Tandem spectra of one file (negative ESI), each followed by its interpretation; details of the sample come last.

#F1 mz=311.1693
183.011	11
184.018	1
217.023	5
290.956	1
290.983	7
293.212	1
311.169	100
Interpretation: The ion is C17H27O3S-. A better scan would help confirm this. Observed at 206 s.

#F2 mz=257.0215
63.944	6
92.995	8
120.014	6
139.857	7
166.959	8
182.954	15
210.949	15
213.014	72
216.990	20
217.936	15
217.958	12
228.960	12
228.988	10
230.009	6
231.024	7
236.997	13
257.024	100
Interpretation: Reads as nickel adduct ion (NiC6H16N2O3Cl-). Confidence 0.73. Observed at 225 s.

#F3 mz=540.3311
60.903	27
201.093	15	C13H13O2-
213.014	37
215.081	100	C9H13NO5-•
215.107	28	C7H20O5P-
255.233	87	C16H31O2-
497.096	20
Interpretation: A weak lead: LPC 16:0, C24H50NO7P, [M+HCOO]-. Confidence 0.66. Observed at 221 s.

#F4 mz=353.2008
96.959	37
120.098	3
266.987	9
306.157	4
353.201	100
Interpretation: The ion is C16H33O6S-. This ion alone may not settle the call. Observed at 213 s.

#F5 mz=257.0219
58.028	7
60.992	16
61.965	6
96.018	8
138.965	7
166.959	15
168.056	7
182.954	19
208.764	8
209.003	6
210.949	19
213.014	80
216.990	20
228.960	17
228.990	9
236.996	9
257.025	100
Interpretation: Reads as nickel adduct ion (NiC6H16N2O3Cl-). A better scan would help confirm this. Confidence 0.71. Observed at 214 s.

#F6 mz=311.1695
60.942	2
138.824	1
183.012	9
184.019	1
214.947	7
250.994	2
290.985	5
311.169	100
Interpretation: Likely formula C17H28O3S ([M-H]-, ion C17H27O3S-). Observed at 217 s.

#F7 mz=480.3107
78.958	6
168.042	2
224.070	8	C7H15NO5P-
255.233	100	C16H31O2-
480.312	5	C23H47NO7P- (precursor)
Interpretation: Likely formula C23H48NO7P ([M-H]-, ion C23H47NO7P-). Class: Glycerophospholipids. Confidence 0.99. Observed at 210 s.
Candidates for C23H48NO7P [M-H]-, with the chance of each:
- CCCCCCCCCCCCCCCC(=O)OCC(O)COP(=O)(O)OCCN(C)C, p=0.30
- something else, p=0.70

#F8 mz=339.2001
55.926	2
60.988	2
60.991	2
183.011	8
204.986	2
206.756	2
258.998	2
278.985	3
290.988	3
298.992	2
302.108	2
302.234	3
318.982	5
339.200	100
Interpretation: Ion formula probably C19H31O3S-. A better scan would help confirm this. Observed at 218 s.

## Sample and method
Source: Mus musculus
MS platform: Thermo Q Exactive HF-X Orbitrap
Sample: strain: C57BL/6J; genotype: wild type; method: reversed phase C18 lipidomics, positive/negative switching; extract: water/methanol/MTBE liquid-liquid partition; material: liver; chromatography: Reversed phase; Acquity BEH C18 (100 x 2.1mm, 1.7um)
Project: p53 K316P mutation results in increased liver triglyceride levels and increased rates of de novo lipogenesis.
